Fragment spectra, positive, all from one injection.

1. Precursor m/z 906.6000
889.7370 212
847.6800 145
844.0843 92
821.5846 999 "C44H86O11P+ (C3H3NO2 lost)"
805.6570 64
789.7368 138
770.6755 141
747.7345 111
651.6813 99
649.9194 122
646.6440 273 "C43H84NO2+"
636.0145 61
633.8290 235
627.7659 77
607.6750 458
606.5928 328
605.5873 738 "C43H75N+•"
604.5991 171 "C40H78NO2+"
579.6279 246
577.5757 149
394.2733 69
287.0560 110
Interpretation: Ion formula probably C47H89NO13P+. Another ion of the same compound would help confirm this. Observed at 88.0 min.

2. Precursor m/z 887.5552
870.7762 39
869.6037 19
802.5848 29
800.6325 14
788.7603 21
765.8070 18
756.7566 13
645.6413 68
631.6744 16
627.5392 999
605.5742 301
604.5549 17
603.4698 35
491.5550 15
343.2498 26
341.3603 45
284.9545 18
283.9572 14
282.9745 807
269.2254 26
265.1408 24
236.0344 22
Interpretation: Ion formula probably C47H84O13P+. A better scan would help confirm this. Observed at 88.1 min.

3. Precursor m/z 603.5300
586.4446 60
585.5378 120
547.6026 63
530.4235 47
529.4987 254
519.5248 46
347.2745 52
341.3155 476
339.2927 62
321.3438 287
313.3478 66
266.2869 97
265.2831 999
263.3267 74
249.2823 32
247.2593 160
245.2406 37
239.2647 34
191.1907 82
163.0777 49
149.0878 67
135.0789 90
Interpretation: Ion formula probably C39H71O4+. Observed at 88.1 min.

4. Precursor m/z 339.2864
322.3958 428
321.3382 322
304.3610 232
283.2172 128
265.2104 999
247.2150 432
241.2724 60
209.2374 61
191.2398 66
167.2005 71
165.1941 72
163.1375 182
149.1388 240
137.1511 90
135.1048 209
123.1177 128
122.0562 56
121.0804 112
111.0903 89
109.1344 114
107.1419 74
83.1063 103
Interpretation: Ion formula probably C21H39O3+. A better scan would help confirm this. Some main peaks are unassigned, so the spectrum may be mixed. Observed at 88.1 min.

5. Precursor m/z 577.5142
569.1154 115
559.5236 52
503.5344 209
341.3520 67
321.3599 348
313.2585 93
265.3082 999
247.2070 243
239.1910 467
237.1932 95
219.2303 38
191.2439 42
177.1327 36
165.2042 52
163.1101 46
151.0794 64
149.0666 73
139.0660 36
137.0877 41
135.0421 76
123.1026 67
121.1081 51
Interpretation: The ion is C37H69O4+. A better scan would help confirm this. Observed at 88.2 min.

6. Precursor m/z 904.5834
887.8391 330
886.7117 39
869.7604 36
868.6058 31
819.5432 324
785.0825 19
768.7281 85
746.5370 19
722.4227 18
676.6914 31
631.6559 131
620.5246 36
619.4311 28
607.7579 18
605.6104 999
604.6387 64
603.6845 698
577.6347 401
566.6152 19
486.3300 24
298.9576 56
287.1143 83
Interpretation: Tentatively the lipid PI 38:4 (C47H83O13P, [M+NH4]+). Observed at 88.2 min.

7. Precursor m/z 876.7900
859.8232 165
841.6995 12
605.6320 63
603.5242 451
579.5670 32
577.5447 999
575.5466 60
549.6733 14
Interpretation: Ion formula probably C55H106NO6+. A better scan would help confirm this. Observed at 88.3 min.

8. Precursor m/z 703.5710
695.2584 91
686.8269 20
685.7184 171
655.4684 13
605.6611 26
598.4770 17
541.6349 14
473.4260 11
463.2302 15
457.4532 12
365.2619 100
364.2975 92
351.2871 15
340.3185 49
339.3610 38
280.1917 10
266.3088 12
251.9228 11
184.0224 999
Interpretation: Candidate ion formulas, none certain: C39H80N2O6P+ (59% of fragment height). Observed at 88.3 min.

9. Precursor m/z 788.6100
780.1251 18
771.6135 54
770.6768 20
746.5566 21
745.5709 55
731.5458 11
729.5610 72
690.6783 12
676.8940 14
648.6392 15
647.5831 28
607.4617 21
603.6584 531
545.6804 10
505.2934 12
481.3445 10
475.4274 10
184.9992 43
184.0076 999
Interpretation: Ion formula probably C44H87NO8P+. Observed at 88.4 min.

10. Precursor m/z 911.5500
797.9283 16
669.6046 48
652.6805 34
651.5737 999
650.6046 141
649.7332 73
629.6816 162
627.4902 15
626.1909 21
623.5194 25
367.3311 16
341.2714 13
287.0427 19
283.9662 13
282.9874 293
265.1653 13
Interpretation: Ion formula probably C49H82O13P+. The selected precursor is its M+2 isotope peak. Observed at 88.5 min.

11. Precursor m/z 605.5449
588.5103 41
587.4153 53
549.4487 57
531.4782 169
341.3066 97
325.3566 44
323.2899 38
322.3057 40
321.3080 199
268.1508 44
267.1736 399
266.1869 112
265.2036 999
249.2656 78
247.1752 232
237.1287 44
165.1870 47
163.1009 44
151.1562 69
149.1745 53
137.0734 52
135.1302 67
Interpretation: The ion is C39H73O4+. A better scan would help confirm this. Observed at 89.0 min.

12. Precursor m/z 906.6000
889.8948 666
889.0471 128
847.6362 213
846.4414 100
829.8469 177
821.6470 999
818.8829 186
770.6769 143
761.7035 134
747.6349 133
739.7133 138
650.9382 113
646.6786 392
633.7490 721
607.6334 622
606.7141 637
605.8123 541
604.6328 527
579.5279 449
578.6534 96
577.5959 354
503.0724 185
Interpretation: Ion formula probably C47H89NO13P+. Another ion of the same compound would help confirm this. Some main peaks are unassigned, so the spectrum may be mixed. Observed at 89.1 min.

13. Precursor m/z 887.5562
870.9345 17
869.5795 47
800.8416 15
645.6279 142
628.5309 18
627.6249 999 "C40H83O4+"
626.6957 20
623.4857 19
606.6428 15
605.6756 403
603.5836 44 "C44H75+"
590.6393 14
564.6707 17
529.4504 13
509.2051 23
443.3289 27
343.2538 17
341.2887 17
287.1126 14
283.8170 13
282.9671 910
265.0039 24
Interpretation: Tentatively the lipid PI 36:1 (C45H85O13P, [M+Na]+). A better scan would help confirm this. Observed at 89.1 min.

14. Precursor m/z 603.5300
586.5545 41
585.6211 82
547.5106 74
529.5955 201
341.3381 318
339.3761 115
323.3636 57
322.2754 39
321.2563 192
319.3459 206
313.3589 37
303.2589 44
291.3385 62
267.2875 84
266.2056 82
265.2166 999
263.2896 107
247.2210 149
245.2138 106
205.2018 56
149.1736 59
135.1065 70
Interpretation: Ion formula probably C39H71O4+. Observed at 89.2 min.

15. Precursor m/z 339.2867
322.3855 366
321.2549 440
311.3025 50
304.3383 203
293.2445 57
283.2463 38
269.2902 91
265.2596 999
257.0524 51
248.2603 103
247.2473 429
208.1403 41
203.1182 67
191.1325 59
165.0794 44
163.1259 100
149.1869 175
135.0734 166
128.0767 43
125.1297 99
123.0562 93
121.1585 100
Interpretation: The ion is C21H39O3+. A better scan would help confirm this. Some main peaks are unassigned, so the spectrum may be mixed. Observed at 89.2 min.

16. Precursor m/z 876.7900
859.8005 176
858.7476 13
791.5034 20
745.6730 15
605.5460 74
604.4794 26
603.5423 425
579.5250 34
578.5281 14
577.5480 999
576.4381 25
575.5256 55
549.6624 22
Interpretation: Ion formula probably C55H106NO6+. A better scan would help confirm this. Observed at 89.4 min.

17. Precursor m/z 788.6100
771.6454 61
770.7116 28
753.7725 16
745.5497 40
730.7408 30
729.6489 101
704.6765 15
687.4360 19
648.5504 28
647.4979 101 "C36H72O7P+ (C8H15NO lost)"
607.5277 14
603.5686 609
542.4377 20
532.4396 17
524.5626 37
522.4697 23
506.3569 34
441.3306 21
291.1467 15
224.1561 17
185.0269 121
184.0235 999 "C7H6NO5+"
Interpretation: Tentatively the lipid PC 36:1 (C44H86NO8P, [M+H]+). A better scan would help confirm this. Observed at 89.5 min.

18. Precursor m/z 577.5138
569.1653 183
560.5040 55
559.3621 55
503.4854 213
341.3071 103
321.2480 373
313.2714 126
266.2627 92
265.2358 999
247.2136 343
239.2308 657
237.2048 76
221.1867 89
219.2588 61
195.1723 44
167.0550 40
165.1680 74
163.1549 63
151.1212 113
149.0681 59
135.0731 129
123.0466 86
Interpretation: The ion is C37H69O4+. A better scan would help confirm this. Observed at 89.7 min.

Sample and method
Organism or sample type: Homo sapiens
Acquired on: LTQ Orbitrap Velos
Preparation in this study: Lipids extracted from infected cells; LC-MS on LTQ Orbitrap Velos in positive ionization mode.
Strain: 2B4
Dose: MOI 5
Time: 48 h post-infection
Material: cells
Method: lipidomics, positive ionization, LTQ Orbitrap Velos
Treatment: icSARS-CoV delta ORF6 mutant infection
Title: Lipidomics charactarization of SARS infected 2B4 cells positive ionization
Tags: proteomics
